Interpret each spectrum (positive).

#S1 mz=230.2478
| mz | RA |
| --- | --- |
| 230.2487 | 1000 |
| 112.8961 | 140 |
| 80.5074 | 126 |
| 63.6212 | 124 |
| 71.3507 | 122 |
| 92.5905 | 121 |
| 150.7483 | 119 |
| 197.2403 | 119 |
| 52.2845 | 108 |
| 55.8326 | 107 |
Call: Ion formula C14H32NO+; adduct and structure open. This scan alone may not settle the call. Some main peaks are unassigned, so the spectrum may be mixed. It comes off at 90 s. Energy setting: 35.

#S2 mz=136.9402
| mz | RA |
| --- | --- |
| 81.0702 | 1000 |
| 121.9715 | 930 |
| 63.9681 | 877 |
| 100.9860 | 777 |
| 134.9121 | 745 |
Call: Reads as inorganic or metal-containing ion. It comes off at 93 s. Energy setting: 35.

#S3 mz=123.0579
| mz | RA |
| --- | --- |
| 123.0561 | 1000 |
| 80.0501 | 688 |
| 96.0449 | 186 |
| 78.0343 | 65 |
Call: Unassigned. It comes off at 94 s. Energy setting: 35.

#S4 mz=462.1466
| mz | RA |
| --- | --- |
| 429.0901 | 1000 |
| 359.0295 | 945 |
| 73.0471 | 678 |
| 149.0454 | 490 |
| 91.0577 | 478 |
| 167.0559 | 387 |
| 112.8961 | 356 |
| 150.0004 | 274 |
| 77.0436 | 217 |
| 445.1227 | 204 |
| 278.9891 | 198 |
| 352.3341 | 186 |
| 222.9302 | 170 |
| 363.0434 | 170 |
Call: Reads as siloxane background ion. It comes off at 98 s. Energy setting: 35.

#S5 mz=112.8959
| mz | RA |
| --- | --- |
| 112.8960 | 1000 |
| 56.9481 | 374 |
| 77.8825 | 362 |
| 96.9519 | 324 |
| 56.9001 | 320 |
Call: Reads as inorganic or metal-containing ion. It comes off at 102 s. Energy setting: 35.

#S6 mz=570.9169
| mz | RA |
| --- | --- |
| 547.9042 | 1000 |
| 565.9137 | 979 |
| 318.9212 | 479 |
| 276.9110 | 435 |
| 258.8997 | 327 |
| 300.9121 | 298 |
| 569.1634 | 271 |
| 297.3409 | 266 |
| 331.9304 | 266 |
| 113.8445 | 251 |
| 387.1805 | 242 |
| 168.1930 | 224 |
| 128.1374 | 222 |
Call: Reads as inorganic or metal-containing ion. It comes off at 183 s. Energy setting: 35.

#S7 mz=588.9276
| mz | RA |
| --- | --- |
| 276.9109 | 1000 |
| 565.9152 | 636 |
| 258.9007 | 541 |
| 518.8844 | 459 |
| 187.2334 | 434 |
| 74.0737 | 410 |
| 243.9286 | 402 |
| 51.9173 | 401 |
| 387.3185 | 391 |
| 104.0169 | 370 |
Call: Reads as inorganic or metal-containing ion. It comes off at 183 s. Energy setting: 35.

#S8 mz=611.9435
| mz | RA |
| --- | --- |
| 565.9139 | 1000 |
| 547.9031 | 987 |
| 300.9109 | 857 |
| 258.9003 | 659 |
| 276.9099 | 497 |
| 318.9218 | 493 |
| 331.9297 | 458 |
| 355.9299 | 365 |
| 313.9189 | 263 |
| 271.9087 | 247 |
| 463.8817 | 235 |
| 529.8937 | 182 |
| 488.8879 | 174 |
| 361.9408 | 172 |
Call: Reads as inorganic or metal-containing ion. It comes off at 184 s. Energy setting: 35.

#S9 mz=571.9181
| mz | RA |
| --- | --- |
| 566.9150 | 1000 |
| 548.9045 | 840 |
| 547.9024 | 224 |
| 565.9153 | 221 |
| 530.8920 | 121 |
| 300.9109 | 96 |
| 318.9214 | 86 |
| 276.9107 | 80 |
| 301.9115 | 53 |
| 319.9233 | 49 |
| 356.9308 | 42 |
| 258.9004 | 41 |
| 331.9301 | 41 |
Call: Reads as inorganic or metal-containing ion. It comes off at 184 s. Energy setting: 35.

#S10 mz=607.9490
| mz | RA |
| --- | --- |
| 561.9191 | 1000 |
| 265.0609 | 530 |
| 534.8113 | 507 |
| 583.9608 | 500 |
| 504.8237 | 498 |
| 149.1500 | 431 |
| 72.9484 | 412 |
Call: Reads as inorganic or metal-containing ion. It comes off at 185 s. Energy setting: 35.

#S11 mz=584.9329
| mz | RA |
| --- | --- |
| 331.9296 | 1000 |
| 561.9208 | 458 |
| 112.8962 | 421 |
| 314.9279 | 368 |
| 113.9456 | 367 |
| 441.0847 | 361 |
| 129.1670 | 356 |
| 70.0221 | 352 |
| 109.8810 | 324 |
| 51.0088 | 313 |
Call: Reads as inorganic or metal-containing ion. It comes off at 205 s. Energy setting: 35.

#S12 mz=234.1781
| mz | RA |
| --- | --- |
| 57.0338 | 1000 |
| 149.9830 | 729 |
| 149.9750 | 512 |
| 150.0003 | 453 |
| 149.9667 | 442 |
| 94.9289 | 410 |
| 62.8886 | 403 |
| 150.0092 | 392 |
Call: Tentative composition C12H25O4+. What was isolated is the M+1 isotope of that ion. It comes off at 205 s. Energy setting: 35.

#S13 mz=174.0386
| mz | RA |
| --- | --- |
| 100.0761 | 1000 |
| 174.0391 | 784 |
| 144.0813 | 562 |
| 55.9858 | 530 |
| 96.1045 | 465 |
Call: Ion formula C5H5N5NaO+; adduct and structure open. This ion alone may not settle the call. Some main peaks are unassigned, so the spectrum may be mixed. It comes off at 222 s. Energy setting: 35.

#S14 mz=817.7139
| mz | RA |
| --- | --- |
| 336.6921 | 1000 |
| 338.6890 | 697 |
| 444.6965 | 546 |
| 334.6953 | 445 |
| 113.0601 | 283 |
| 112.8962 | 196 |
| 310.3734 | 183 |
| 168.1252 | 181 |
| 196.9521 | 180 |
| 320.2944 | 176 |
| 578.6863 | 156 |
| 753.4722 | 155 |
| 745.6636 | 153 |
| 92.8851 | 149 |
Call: Not annotated. It comes off at 260 s. Energy setting: 35.

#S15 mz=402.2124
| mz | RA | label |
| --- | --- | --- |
| 202.1082 | 1000 | C9H16NO4+ |
| 99.0444 | 657 | C5H7O2+ |
| 402.2141 | 636 | C19H32NO8+ precursor |
| 123.1172 | 429 | C9H15+ |
| 145.0499 | 370 | C6H9O4+ |
| 188.8257 | 245 |  |
| 270.8925 | 226 |  |
| 286.2237 | 217 |  |
| 52.9737 | 214 |  |
| 153.9259 | 208 |  |
| 81.0702 | 208 | C6H9+ |
| 112.8966 | 205 |  |
| 231.9615 | 205 |  |
| 74.9799 | 204 |  |
Call: Tentative composition C19H32NO8+. It comes off at 265 s. Energy setting: 35.

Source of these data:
Source: Vibrio cholerae
Instrument: Thermo Fusion Orbitrap
Sample: strain: N16961 background; material: bacterial cells; method: hilic pos; sample source: Bacterial origin; factor: mutanat
Title: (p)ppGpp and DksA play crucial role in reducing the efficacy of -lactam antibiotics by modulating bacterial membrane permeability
